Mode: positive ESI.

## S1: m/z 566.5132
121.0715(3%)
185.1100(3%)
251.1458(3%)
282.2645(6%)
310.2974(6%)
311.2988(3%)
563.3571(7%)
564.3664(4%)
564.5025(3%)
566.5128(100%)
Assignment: Formula: undetermined. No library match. RT 8.6 min.

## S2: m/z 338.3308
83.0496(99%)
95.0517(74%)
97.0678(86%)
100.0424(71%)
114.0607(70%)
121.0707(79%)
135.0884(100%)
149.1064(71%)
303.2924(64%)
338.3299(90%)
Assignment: Neutral losses: H2O + NH3 to 303.2924. Low-mass fragments fit 83.0496 C5H7O+. Formula: undetermined. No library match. RT 8.7 min.

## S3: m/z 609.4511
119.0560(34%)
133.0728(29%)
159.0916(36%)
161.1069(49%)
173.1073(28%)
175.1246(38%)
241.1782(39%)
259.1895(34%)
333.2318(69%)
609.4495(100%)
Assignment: Low-mass fragments fit 173.1073 C11H13N2+, 161.1069 C10H13N2+. Formula: undetermined. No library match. RT 8.7 min.

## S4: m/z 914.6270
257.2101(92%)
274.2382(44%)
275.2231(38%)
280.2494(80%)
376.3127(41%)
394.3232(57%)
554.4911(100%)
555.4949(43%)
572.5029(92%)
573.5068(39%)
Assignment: Formula: undetermined. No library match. RT 8.7 min.

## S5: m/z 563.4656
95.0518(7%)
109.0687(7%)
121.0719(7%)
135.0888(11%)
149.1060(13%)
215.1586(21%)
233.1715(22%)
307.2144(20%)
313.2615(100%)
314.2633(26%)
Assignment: Ranked ion formulas (unconfirmed): C30H63N2O7+, score 0.28. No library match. RT 8.8 min.

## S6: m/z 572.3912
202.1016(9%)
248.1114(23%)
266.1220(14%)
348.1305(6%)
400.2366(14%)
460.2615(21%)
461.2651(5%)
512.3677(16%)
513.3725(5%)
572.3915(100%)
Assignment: Neutral losses: C2H4O2 to 512.3677. Formula: undetermined. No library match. RT 8.9 min.

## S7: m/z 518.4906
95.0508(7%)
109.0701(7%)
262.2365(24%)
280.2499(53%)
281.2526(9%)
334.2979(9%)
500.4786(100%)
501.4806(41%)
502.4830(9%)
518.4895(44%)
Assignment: Neutral losses: H2O to 500.4786. Formula: undetermined. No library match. RT 9.0 min.

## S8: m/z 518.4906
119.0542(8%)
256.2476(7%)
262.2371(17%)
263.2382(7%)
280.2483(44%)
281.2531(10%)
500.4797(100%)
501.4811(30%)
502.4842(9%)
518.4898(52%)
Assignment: Neutral losses: H2O to 500.4797. Formula: undetermined. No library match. RT 9.0 min.

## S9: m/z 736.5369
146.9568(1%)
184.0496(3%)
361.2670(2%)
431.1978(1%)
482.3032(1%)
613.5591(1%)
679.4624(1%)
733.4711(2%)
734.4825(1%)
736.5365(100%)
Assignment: Ion formula probably C40H75NNaO9+. Another ion of the same compound would help confirm this. RT 9.0 min.

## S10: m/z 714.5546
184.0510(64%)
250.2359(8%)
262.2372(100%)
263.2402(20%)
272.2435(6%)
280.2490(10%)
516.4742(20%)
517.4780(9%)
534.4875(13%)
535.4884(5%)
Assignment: Probably HexCer 34:2;O3, C40H75NO9, as [M+H]+. RT 9.0 min.
Fragment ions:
- 184.0510 C12H8O2+•
- 262.2372 C14H32NO3+
- 534.4875 C34H64NO3+ (loss of C6H12O6)

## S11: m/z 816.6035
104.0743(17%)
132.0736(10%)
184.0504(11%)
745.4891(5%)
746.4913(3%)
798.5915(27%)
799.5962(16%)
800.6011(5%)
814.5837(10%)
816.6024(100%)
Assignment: Neutral losses: H2O to 798.5915. Formula: undetermined. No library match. RT 9.1 min.

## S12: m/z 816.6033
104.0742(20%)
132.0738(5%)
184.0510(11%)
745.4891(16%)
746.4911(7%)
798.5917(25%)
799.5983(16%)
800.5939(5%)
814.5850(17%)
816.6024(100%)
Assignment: Neutral losses: H2O to 798.5917. Formula: undetermined. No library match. RT 9.1 min.

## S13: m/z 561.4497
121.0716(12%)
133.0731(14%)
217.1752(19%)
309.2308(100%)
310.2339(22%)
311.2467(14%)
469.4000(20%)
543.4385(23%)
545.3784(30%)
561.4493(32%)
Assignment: Neutral losses: H2O to 543.4385. Formula: undetermined. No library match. RT 9.1 min.

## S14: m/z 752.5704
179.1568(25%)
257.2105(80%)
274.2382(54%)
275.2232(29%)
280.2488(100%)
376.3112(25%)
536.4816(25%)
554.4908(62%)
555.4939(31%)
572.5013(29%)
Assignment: Formula: undetermined. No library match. RT 9.4 min.

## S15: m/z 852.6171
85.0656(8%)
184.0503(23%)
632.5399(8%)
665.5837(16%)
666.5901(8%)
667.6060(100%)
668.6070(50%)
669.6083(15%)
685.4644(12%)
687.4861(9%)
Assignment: Ion formula probably C48H87NO9P+. RT 9.4 min.

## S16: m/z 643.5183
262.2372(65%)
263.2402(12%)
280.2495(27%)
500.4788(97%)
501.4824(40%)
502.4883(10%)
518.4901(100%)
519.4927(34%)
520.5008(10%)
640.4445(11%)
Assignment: Ion formula probably C36H72N2O5P+. Another ion of the same compound would help confirm this. RT 9.4 min.

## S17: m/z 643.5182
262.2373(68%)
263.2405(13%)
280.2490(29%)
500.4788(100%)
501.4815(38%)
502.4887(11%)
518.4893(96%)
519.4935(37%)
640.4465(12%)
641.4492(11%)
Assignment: Ion formula probably C36H72N2O5P+. Another ion of the same compound would help confirm this. RT 9.5 min.

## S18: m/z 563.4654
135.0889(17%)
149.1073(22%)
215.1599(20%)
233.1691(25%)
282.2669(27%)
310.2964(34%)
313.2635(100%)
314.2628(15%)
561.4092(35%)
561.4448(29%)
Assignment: Low-mass fragments fit 149.1073 C9H13N2+. Formula: undetermined. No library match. RT 9.6 min.

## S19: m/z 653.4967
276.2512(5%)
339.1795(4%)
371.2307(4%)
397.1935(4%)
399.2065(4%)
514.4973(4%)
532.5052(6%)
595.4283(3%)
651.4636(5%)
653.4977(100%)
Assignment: Formula: undetermined. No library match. RT 9.6 min.

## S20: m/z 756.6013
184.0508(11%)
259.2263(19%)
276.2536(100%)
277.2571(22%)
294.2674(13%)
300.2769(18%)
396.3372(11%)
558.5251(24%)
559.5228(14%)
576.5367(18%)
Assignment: Ion formula probably C43H82NO9+. This scan alone may not settle the call. RT 9.9 min.
Fragment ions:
- 259.2263 C15H31O3+
- 276.2536 C15H34NO3+
- 396.3372 C28H44O+•
- 558.5251 C37H68NO2+ (loss of C6H14O7)
- 559.5228 C41H67+ (loss of C2H15NO9)
- 576.5367 C37H70NO3+ (loss of C6H12O6)

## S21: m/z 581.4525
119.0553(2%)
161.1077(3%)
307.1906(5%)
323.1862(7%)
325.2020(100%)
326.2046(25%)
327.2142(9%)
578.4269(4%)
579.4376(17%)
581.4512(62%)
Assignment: Ranked ion formulas (unconfirmed): C33H61N2O6+, score 0.12. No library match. RT 9.9 min.

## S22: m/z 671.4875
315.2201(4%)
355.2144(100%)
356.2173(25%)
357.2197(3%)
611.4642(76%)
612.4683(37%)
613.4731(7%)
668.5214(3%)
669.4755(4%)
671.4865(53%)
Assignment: Ion formula probably C39H68NaO7+. RT 10.0 min.

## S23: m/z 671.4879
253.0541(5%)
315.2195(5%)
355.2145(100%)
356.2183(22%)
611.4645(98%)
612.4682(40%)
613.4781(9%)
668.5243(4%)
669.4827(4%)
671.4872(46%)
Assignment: Ion formula probably C39H68NaO7+. RT 10.0 min.

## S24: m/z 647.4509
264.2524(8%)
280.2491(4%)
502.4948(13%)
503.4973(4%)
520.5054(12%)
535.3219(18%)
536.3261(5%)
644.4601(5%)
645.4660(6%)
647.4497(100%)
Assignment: Ion formula probably C36H64NaO8+. This scan alone may not settle the call. RT 10.0 min.

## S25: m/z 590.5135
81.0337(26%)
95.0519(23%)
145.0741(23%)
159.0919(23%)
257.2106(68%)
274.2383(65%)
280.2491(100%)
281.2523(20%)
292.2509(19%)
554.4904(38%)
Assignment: Neutral losses: 2 H2O to 554.4904. Low-mass fragments fit 81.0337 C5H5O+. Formula: undetermined. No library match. RT 10.0 min.

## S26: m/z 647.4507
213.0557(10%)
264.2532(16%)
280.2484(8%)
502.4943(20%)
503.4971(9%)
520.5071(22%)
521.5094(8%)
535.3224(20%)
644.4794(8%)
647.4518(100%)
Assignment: Ion formula probably C36H64NaO8+. This scan alone may not settle the call. RT 10.0 min.

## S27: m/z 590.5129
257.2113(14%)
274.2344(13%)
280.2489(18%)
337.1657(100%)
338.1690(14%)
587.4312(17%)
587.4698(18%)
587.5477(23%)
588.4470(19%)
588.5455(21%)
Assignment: Formula: undetermined. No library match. RT 10.1 min.

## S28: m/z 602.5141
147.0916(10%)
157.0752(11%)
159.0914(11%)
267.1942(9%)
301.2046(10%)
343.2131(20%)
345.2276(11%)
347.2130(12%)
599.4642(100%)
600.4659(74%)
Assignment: Formula: undetermined. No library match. RT 10.1 min.

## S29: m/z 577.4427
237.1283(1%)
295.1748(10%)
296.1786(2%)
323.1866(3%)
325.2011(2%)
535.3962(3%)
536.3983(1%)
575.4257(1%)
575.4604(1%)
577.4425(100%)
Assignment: Neutral losses: C3H6 to 535.3962. Formula: undetermined. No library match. RT 10.1 min.

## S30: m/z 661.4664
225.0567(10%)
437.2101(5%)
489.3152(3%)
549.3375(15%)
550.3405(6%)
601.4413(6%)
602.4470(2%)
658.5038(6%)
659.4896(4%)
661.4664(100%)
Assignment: Ion formula probably C37H66NaO8+. RT 10.1 min.

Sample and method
Organism or sample type: Sarcophyton trocheliophorum
Mass spectrometer: maXis
Study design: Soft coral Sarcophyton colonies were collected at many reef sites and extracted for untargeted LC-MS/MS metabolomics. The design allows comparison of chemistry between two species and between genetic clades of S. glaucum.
This injection: method: C18 reverse phase, ESI positive, maXis; material: soft coral tissue, dried; extract: dichloromethane-methanol (1:1); latitude and longitude as deposited: 7.18 N, 134.36 E
Data set: Sarcophyton coral samples from Palau
MassIVE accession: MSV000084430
